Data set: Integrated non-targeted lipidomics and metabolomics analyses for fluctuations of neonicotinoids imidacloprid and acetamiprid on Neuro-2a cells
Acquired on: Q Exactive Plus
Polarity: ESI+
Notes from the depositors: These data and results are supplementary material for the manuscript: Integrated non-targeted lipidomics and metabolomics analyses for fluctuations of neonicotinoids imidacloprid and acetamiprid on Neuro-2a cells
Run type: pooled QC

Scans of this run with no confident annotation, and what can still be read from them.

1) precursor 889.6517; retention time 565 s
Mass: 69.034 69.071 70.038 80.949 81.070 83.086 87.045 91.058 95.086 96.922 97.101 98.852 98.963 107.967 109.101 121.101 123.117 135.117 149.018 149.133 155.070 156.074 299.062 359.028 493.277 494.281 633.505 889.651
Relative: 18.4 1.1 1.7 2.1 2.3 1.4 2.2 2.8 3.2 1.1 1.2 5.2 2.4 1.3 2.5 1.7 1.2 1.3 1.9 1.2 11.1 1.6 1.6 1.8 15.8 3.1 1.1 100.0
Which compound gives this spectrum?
Fragments with one fitting formula: 149.133 C11H17+, 135.117 C10H15+, 121.101 C9H13+, 109.101 C8H13+, 97.101 C7H13+, 95.086 C7H11+, 87.045 C4H7O2+, 83.086 C6H11+, 81.070 C6H9+, 69.071 C5H9+, 69.034 C4H5O+.

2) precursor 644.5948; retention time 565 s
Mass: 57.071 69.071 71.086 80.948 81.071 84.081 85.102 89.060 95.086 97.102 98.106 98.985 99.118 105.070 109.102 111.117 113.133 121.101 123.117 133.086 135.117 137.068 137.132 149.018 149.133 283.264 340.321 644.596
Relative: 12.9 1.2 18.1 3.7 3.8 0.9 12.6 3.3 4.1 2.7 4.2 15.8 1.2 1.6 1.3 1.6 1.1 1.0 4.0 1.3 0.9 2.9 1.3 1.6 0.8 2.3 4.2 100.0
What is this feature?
Tentatively the lipid Cer 40:1;O2 (C40H79NO3, [M+Na]+). Another ion of the same compound would help confirm this.
Assigned peaks: m/z 644.596 precursor | m/z 340.321 C21H42NO2+ | m/z 283.264 C18H35O2+ | m/z 149.133 C11H17+ | m/z 137.132 C10H17+ | m/z 135.117 C10H15+ | m/z 121.101 C9H13+ | m/z 113.133 C8H17+ | m/z 111.117 C8H15+ | m/z 109.102 C8H13+ | m/z 105.070 C8H9+ | m/z 99.118 C7H15+ | m/z 97.102 C7H13+ | m/z 95.086 C7H11+ | m/z 85.102 C6H13+ | m/z 84.081 C5H10N+ | m/z 81.071 C6H9+ | m/z 71.086 C5H11+ | m/z 69.071 C5H9+ | m/z 57.071 C4H9+

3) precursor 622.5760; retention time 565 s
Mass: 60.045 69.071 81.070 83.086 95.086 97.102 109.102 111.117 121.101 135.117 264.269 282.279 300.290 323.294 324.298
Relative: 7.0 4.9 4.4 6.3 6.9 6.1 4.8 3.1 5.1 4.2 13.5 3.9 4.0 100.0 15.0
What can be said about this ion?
[M+NH4]+ of C39H72O4; a weak lead is 2-[(Z)-octadec-6-enoyl]oxypropyl (Z)-octadec-6-enoate, CCCCCCCCCCCC=CCCCCC(=O)OCC(C)OC(=O)CCCCC=CCCCCCCCCCCC or something close to it.
Assigned peaks: m/z 323.294 C21H39O2+ | m/z 300.290 C18H38NO2+ | m/z 264.269 C18H34N+ | m/z 135.117 C10H15+ | m/z 121.101 C9H13+ | m/z 109.102 C8H13+ | m/z 97.102 C7H13+ | m/z 95.086 C7H11+ | m/z 83.086 C6H11+ | m/z 81.070 C6H9+ | m/z 69.071 C5H9+

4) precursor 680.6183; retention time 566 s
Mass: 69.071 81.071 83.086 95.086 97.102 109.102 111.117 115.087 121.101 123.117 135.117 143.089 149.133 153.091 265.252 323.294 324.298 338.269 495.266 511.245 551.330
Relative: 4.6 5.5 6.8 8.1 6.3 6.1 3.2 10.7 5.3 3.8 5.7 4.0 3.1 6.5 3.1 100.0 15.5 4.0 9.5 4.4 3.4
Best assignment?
Tentative composition C42H82NO5+.
Structure candidates for C42H78O5 [M+NH4]+, most likely first: CCCCCCCCC=CCCCCCCCC(=O)OCC(C)OCC(C)OC(=O)CCCCCCCC=CCCCCCCCC 0.25 | 1-(2-octadec-9-enoyloxypropoxy)propan-2-yl octadec-9-enoate, CCCCCCCCC=CCCCCCCCC(=O)OC(C)COCC(C)OC(=O)CCCCCCCC=CCCCCCCCC 0.05 | something else 0.70
Assigned peaks: m/z 338.269 C20H36NO3+ | m/z 323.294 C21H39O2+ | m/z 153.091 C9H13O2+ | m/z 135.117 C10H15+ | m/z 121.101 C9H13+ | m/z 109.102 C8H13+ | m/z 97.102 C7H13+ | m/z 95.086 C7H11+ | m/z 83.086 C6H11+ | m/z 81.071 C6H9+ | m/z 69.071 C5H9+

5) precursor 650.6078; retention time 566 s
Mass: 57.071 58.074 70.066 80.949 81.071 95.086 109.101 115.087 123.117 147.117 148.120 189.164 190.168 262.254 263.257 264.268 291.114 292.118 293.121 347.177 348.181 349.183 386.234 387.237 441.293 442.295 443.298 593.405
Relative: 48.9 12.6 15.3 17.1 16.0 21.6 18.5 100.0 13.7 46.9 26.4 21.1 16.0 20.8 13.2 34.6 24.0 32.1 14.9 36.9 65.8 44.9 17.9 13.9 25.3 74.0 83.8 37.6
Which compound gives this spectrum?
Fragments with one fitting formula: 147.117 C11H15+, 115.087 C5H11N2O+, 109.101 C8H13+, 95.086 C7H11+, 81.071 C6H9+, 70.066 C4H8N+, 57.071 C4H9+.

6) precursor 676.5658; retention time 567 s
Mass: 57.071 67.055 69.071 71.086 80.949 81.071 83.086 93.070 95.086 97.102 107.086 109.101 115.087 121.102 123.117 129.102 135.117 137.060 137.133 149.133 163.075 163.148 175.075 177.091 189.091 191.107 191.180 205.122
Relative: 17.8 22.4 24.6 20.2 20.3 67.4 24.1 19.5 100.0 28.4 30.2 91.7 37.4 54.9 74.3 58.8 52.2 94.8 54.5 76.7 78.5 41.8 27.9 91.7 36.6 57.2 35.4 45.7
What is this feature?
Fragments with one fitting formula: 163.148 C12H19+, 149.133 C11H17+, 137.133 C10H17+, 135.117 C10H15+, 129.102 C6H13N2O+, 121.102 C9H13+, 115.087 C5H11N2O+, 109.101 C8H13+, 107.086 C8H11+, 97.102 C7H13+, 95.086 C7H11+, 93.070 C7H9+, 83.086 C6H11+, 81.071 C6H9+, 71.086 C5H11+, 69.071 C5H9+, 67.055 C5H7+, 57.071 C4H9+. Candidate ion formulas, none certain: C37H78N3O5S+ 0.42.

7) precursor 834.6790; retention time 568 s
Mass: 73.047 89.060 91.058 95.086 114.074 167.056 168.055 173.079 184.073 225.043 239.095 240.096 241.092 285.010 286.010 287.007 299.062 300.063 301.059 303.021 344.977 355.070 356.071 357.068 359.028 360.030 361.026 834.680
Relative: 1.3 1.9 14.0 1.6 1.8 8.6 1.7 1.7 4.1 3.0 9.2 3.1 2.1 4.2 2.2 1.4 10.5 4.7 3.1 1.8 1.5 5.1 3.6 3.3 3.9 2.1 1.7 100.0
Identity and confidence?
Ion formula C48H93NNaO8+; adduct and structure open. Another ion of the same compound would help confirm this.

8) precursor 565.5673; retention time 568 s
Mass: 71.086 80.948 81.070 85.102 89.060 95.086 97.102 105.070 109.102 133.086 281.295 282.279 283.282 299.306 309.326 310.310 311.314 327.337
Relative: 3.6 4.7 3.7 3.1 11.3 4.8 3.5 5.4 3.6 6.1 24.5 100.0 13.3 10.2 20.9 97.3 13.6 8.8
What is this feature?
Likely N-[2-(hexadecanoylamino)ethyl]octadecanamide, CCCCCCCCCCCCCCCCCC(=O)NCCNC(=O)CCCCCCCCCCCCCCC or a close isomer (C36H72N2O2, [M+H]+).
Structure candidates for C36H72N2O2 [M+H]+, most likely first: N-[2-(hexadecanoylamino)ethyl]octadecanamide, CCCCCCCCCCCCCCCCCC(=O)NCCNC(=O)CCCCCCCCCCCCCCC 0.72 | something else 0.28
Assigned peaks: m/z 327.337 C20H43N2O+ | m/z 310.310 C20H40NO+ | m/z 309.326 C20H41N2+ | m/z 299.306 C18H39N2O+ | m/z 282.279 C18H36NO+ | m/z 281.295 C18H37N2+ | m/z 105.070 C8H9+ | m/z 95.086 C7H11+

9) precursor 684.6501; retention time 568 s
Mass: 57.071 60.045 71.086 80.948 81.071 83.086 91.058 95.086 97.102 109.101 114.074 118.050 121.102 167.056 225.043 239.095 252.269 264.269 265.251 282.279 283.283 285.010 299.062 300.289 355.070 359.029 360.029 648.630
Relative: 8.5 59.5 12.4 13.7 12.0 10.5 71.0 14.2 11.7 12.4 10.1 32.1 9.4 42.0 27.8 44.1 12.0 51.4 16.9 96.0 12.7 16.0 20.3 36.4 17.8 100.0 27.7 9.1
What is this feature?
Ion formula C42H86NO5+; adduct and structure open.

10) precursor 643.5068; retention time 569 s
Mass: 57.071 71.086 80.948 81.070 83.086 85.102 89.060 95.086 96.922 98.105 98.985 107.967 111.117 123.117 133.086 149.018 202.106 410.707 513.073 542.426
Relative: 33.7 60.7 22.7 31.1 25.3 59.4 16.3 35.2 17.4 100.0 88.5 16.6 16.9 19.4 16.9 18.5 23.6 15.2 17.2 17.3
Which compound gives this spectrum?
Ion C39H72KO4+, likely [M+K]+ of C39H72O4; structure open. Another ion of the same compound would help confirm this.
Assigned peaks: m/z 542.426 C37H59K+• | m/z 111.117 C8H15+ | m/z 98.985 C2H4KO2+ | m/z 95.086 C7H11+ | m/z 85.102 C6H13+ | m/z 83.086 C6H11+ | m/z 81.070 C6H9+ | m/z 71.086 C5H11+ | m/z 57.071 C4H9+

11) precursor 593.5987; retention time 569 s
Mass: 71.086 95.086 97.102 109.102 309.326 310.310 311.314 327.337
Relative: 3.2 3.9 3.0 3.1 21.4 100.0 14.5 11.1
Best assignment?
Ion formula C38H77N2O2+; adduct and structure open.

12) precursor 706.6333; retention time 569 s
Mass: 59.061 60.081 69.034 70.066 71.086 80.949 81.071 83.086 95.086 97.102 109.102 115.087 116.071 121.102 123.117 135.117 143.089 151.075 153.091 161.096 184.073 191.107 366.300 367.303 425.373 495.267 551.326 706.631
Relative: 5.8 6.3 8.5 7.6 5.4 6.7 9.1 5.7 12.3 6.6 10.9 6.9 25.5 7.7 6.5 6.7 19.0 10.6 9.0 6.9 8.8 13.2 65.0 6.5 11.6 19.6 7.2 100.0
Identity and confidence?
Probably Cer 42:0;O4, C42H85NO5, as [M+Na]+. Another ion of the same compound would help confirm this.
Assigned peaks: m/z 706.631 precursor | m/z 191.107 C12H15O2+ | m/z 161.096 C11H13O+ | m/z 153.091 C9H13O2+ | m/z 151.075 C9H11O2+ | m/z 135.117 C10H15+ | m/z 121.102 C9H13+ | m/z 116.071 C5H10NO2+ | m/z 109.102 C8H13+ | m/z 97.102 C7H13+ | m/z 95.086 C7H11+ | m/z 83.086 C6H11+ | m/z 81.071 C6H9+ | m/z 71.086 C5H11+ | m/z 70.066 C4H8N+ | m/z 69.034 C4H5O+ | m/z 60.081 C3H10N+

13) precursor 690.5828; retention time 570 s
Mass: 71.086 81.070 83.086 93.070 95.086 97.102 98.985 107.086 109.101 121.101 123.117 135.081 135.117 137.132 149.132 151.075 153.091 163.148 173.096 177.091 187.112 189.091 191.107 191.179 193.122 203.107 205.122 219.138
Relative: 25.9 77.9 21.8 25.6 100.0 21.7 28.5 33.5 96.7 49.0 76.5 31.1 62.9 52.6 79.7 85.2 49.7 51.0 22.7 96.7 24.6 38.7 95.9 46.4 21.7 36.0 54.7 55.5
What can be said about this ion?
Fragments with one fitting formula: 163.148 C12H19+, 149.132 C11H17+, 137.132 C10H17+, 135.117 C10H15+, 135.081 C9H11O+, 121.101 C9H13+, 109.101 C8H13+, 107.086 C8H11+, 97.102 C7H13+, 95.086 C7H11+, 93.070 C7H9+, 83.086 C6H11+, 81.070 C6H9+, 71.086 C5H11+. Candidate ion formulas, none certain: C46H76NO3+ 0.44.

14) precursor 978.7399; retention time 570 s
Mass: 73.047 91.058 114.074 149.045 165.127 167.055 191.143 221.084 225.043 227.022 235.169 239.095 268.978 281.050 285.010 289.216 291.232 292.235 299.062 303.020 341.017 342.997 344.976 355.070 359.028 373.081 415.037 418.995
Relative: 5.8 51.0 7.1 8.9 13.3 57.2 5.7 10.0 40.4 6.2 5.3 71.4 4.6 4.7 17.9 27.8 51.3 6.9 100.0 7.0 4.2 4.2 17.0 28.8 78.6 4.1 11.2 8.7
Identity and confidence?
Likely siloxane background ion.

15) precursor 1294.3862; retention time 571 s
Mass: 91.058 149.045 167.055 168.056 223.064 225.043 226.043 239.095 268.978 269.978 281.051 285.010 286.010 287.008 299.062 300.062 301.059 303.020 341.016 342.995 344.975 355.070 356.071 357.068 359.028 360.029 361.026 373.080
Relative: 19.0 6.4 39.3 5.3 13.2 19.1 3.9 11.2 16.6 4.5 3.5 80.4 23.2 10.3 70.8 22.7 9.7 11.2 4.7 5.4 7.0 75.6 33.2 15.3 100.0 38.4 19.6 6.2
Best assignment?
Likely siloxane background ion.

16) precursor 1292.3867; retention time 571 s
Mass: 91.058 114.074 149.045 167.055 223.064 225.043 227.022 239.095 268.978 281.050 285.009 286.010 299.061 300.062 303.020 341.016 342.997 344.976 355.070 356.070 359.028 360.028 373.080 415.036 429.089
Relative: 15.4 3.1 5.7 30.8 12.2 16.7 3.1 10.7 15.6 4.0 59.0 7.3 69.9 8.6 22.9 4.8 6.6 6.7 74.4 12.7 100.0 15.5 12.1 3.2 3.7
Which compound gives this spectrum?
Likely siloxane background ion.

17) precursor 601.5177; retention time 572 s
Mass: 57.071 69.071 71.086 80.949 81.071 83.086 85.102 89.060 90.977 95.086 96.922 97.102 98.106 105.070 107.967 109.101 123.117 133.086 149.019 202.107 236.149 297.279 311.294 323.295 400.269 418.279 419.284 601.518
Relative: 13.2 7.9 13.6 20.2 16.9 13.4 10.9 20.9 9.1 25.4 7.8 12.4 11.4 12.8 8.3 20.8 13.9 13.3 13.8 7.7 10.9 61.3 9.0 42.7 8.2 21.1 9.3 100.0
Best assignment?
Tentative composition C37H70NaO4+.
Structure candidates for C37H70O4 [M+Na]+, most likely first: [(2S)-2-hexadecanoyloxypropyl] (E)-octadec-9-enoate, CCCCCCCCC=CCCCCCCCC(=O)OCC(C)OC(=O)CCCCCCCCCCCCCCC 0.10 | 3-hexadecanoyloxypropyl (Z)-octadec-9-enoate, CCCCCCCCC=CCCCCCCCC(=O)OCCCOC(=O)CCCCCCCCCCCCCCC 0.06 | 1-hexadecanoyloxypropan-2-yl (Z)-octadec-9-enoate, CCCCCCCCC=CCCCCCCCC(=O)OC(C)COC(=O)CCCCCCCCCCCCCCC 0.05 | something else 0.79
Assigned peaks: m/z 601.518 precursor | m/z 323.295 C21H39O2+ | m/z 311.294 C20H39O2+ | m/z 297.279 C19H37O2+ | m/z 109.101 C8H13+ | m/z 105.070 C8H9+ | m/z 97.102 C7H13+ | m/z 95.086 C7H11+ | m/z 85.102 C6H13+ | m/z 83.086 C6H11+ | m/z 81.071 C6H9+ | m/z 71.086 C5H11+ | m/z 69.071 C5H9+ | m/z 57.071 C4H9+

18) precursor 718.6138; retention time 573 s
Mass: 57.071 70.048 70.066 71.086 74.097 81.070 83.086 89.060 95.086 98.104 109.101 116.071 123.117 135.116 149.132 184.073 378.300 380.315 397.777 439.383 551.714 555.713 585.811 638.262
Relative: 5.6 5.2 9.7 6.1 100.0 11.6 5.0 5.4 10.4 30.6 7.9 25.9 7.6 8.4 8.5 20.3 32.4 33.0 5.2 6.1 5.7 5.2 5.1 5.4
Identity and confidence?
Fragments with one fitting formula: 149.132 C11H17+, 116.071 C5H10NO2+, 109.101 C8H13+, 95.086 C7H11+, 89.060 C4H9O2+, 83.086 C6H11+, 81.070 C6H9+, 74.097 C4H12N+, 71.086 C5H11+, 70.066 C4H8N+, 57.071 C4H9+.

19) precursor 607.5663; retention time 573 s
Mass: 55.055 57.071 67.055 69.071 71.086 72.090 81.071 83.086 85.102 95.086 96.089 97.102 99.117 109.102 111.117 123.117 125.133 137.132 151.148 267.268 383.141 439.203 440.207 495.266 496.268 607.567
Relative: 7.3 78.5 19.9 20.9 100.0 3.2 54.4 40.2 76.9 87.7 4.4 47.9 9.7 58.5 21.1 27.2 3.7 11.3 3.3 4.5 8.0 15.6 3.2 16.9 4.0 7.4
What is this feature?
Ion C39H75O4+, likely [M+H-H2O]+ of C39H76O5; structure open.
Assigned peaks: m/z 607.567 precursor | m/z 267.268 C18H35O+ | m/z 137.132 C10H17+ | m/z 111.117 C8H15+ | m/z 109.102 C8H13+ | m/z 99.117 C7H15+ | m/z 97.102 C7H13+ | m/z 95.086 C7H11+ | m/z 85.102 C6H13+ | m/z 83.086 C6H11+ | m/z 81.071 C6H9+ | m/z 71.086 C5H11+ | m/z 69.071 C5H9+ | m/z 67.055 C5H7+ | m/z 57.071 C4H9+ | m/z 55.055 C4H7+
